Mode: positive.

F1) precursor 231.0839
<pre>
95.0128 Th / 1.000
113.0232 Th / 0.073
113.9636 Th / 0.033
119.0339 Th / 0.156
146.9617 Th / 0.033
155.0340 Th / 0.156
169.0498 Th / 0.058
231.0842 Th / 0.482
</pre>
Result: Ion C8H16NaO6+, likely [M+Na]+ of C8H16O6; structure open. Another ion of the same compound would help confirm this. Elutes at 176 s.
Assigned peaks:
95.0128: C5H3O2+
113.0232: C5H5O3+
119.0339: C4H7O4+
231.0842: C8H16NaO6+ (precursor)

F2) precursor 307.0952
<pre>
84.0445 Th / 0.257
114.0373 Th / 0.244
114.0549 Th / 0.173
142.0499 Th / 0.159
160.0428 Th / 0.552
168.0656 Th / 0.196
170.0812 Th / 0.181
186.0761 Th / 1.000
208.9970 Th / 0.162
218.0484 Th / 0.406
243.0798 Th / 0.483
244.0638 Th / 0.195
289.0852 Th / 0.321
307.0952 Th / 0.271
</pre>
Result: Best ion formula, uncertain: C11H19N2O6S+. Elutes at 171 s.
Assigned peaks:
84.0445: C4H6NO+
114.0373: C5H8NS+
114.0549: C5H8NO2+
142.0499: C6H8NO3+
160.0428: C6H10NO2S+
168.0656: C8H10NO3+
170.0812: C8H12NO3+
186.0761: C8H12NO4+
218.0484: C8H12NO4S+ (loss of C3H7NO2)
243.0798: C10H15N2O3S+ (loss of CH2O2 + H2O)
244.0638: C10H14NO4S+ (loss of CH5NO2)
289.0852: C11H17N2O5S+ (loss of H2O)
307.0952: C11H19N2O6S+ (precursor)

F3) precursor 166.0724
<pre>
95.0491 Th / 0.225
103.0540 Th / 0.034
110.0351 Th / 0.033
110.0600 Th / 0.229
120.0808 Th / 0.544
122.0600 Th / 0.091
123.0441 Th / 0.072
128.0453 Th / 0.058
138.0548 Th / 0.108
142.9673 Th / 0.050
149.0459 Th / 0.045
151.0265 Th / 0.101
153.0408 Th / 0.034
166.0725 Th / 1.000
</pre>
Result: Ion C6H8N5O+, likely [M+H]+ of C6H7N5O; structure open. Elutes at 188 s.

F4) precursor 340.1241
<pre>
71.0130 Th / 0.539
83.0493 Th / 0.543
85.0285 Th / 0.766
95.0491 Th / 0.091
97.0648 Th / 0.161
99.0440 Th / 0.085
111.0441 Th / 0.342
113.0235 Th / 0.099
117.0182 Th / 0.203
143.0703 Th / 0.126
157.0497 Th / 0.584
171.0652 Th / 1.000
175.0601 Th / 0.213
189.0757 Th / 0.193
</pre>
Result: Ion C12H22NO10+, likely [M+NH4]+ of C12H18O10; structure open. Elutes at 170 s.
Chance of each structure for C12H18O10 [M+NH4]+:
17% Lepidimoic acid, CC1OC(O)C(OC2OC(C(=O)O)=CC(O)C2O)C(O)C1O
3% CC(O)C(O)C(O)C(C=O)OC1OC(C(=O)O)=CC(O)C1O
80% something else
Assigned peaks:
71.0130: C3H3O2+
83.0493: C5H7O+
85.0285: C4H5O2+
95.0491: C6H7O+
97.0648: C6H9O+
99.0440: C5H7O2+
111.0441: C6H7O2+
113.0235: C5H5O3+
117.0182: C4H5O4+
143.0703: C7H11O3+
157.0497: C7H9O4+
171.0652: C8H11O4+
175.0601: C7H11O5+
189.0757: C8H13O5+

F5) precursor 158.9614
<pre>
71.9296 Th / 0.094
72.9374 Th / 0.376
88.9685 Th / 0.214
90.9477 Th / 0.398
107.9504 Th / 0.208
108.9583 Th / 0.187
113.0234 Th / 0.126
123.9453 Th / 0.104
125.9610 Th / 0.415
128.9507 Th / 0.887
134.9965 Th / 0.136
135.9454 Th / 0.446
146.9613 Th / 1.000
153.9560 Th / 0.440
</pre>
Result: Reads as inorganic or metal-containing ion. Elutes at 190 s.

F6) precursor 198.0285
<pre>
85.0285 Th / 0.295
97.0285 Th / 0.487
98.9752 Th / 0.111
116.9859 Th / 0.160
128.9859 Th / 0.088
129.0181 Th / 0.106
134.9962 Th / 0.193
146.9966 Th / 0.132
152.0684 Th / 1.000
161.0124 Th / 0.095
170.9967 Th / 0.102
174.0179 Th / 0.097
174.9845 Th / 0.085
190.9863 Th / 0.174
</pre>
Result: Unassigned. Elutes at 189 s.

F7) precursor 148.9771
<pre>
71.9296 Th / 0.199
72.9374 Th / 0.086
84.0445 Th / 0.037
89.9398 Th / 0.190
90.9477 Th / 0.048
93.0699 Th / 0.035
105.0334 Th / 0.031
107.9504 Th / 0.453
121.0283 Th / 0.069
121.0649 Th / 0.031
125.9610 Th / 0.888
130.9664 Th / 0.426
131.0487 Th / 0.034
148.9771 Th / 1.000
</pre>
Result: Likely iron adduct ion: FeC2H7NO3+. Elutes at 169 s.

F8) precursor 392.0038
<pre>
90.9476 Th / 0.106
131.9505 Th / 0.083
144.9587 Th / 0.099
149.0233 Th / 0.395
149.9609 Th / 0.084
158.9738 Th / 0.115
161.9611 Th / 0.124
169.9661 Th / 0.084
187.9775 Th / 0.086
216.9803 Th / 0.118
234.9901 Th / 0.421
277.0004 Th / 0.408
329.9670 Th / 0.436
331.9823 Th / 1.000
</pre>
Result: Reads as inorganic or metal-containing ion. Elutes at 187 s.

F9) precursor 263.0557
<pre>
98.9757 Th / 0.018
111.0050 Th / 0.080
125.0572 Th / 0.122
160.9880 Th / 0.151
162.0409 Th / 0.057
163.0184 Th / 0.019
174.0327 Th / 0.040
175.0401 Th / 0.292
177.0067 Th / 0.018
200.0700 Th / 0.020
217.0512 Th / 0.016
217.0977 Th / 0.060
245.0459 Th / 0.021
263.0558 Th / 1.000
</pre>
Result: Best ion formula, uncertain: C8H16NaO6S+. Elutes at 195 s.
Assigned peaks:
111.0050: C3H4NaO3+
125.0572: C5H10NaO2+
160.9880: C3H6NaO4S+
175.0401: C5H12NaO3S+ (loss of C3H4O3)
217.0512: C7H14NaO4S+ (loss of CH2O2)
245.0459: C8H14NaO5S+ (loss of H2O)
263.0558: C8H16NaO6S+ (precursor)

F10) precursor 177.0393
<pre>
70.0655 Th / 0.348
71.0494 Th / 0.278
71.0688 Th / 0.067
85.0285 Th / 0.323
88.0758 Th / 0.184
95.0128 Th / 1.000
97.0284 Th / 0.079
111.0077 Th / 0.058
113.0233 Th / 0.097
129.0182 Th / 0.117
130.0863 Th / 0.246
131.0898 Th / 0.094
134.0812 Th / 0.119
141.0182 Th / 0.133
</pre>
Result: Precursor loses 2 H2O to 141.0182. Fragments with one fitting formula: 113.0233 C5H5O3+, 111.0077 C5H3O3+, 97.0284 C5H5O2+, 85.0285 C4H5O2+, 71.0494 C4H7O+. Elutes at 191 s.

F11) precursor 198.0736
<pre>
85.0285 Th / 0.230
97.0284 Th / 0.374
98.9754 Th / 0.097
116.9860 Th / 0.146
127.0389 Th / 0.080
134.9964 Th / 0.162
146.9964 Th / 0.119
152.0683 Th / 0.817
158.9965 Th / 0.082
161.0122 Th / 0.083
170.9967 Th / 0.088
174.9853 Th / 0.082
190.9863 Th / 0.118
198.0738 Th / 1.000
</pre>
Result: Ion C7H13NNaO4+, likely [M+Na]+ of C7H13NO4; structure open. Elutes at 191 s.
Chance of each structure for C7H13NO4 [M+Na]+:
11% 2-aminoheptanedioic acid, NC(CCCCC(=O)O)C(=O)O
3% 2-[[(1R)-1-carboxyethyl]amino]butanoic acid, CCC(NC(C)C(=O)O)C(=O)O
86% something else
Assigned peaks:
85.0285: C4H5O2+
97.0284: C5H5O2+
127.0389: C6H7O3+ (loss of CH6NNaO)
152.0683: C6H11NNaO2+ (loss of CH2O2)
198.0738: C7H13NNaO4+ (precursor)

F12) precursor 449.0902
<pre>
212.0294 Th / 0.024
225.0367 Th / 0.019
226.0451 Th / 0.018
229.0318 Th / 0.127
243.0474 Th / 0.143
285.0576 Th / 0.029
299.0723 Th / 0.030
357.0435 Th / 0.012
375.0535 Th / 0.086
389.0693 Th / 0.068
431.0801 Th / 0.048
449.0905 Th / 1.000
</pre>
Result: Best ion formula, uncertain: C15H22NaO14+. Elutes at 184 s.
Assigned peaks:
225.0367: C8H10NaO6+
229.0318: C7H10NaO7+
243.0474: C8H12NaO7+
285.0576: C10H14NaO8+
357.0435: C12H14NaO11+ (loss of C3H8O3)
375.0535: C12H16NaO12+ (loss of C3H6O2)
389.0693: C13H18NaO12+ (loss of C2H4O2)
431.0801: C15H20NaO13+ (loss of H2O)
449.0905: C15H22NaO14+ (precursor)

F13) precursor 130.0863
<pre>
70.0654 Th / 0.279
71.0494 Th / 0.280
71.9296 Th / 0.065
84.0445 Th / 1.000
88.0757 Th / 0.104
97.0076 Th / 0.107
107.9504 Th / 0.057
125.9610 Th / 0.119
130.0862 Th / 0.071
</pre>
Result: Ion C6H12NO2+, likely [M+H]+ of C6H11NO2; structure open. Elutes at 183 s.
Chance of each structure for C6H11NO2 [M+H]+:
15% 4-Acetamidobutanal, CC(=O)NCCCC=O
85% something else
Assigned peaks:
70.0654: C4H8N+ (loss of C2H4O2)
71.0494: C4H7O+ (loss of C2H5NO)
84.0445: C4H6NO+ (loss of C2H6O)
88.0757: C4H10NO+ (loss of C2H2O)
130.0862: C6H12NO2+ (precursor)

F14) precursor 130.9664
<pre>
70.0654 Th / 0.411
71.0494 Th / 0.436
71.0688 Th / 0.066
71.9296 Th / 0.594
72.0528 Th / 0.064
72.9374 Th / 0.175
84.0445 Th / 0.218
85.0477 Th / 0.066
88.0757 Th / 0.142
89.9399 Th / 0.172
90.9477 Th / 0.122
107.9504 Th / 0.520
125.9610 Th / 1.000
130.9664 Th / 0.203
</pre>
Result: Reads as inorganic or metal-containing ion. Elutes at 188 s.

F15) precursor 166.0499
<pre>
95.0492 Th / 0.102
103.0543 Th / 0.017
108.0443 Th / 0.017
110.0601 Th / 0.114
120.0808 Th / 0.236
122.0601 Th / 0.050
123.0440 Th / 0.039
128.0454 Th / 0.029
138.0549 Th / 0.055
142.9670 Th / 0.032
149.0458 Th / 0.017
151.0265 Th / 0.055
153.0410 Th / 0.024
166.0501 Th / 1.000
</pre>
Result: Ion C8H8NO3+, likely [M+H]+ of C8H7NO3; structure open. Elutes at 185 s.
Chance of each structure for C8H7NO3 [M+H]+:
45% Coixol, COc1ccc2nc(O)oc2c1
11% 5-methoxy-3H-1,3-benzoxazol-2-one, COc1ccc2oc(=O)[nH]c2c1
44% something else
Assigned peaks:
95.0492: C6H7O+ (loss of C2HNO2)
108.0443: C6H6NO+ (loss of C2H2O2)
110.0601: C6H8NO+ (loss of C2O2)
122.0601: C7H8NO+ (loss of CO2)
123.0440: C7H7O2+ (loss of HNCO)
138.0549: C7H8NO2+ (loss of CO)
151.0265: C7H5NO3+•
166.0501: C8H8NO3+ (precursor)

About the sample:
Source: Solanum lycopersicum
MS platform: Q Exactive
Study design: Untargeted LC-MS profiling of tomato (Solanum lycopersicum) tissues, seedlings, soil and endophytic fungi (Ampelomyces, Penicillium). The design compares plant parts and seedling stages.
This injection: method: Scherzo column, positive ESI, Q Exactive; time: 2 days post planting; material: Seedling; extract: methanol-water (1:1)
Project: Tomato Endophyte Positive Mode
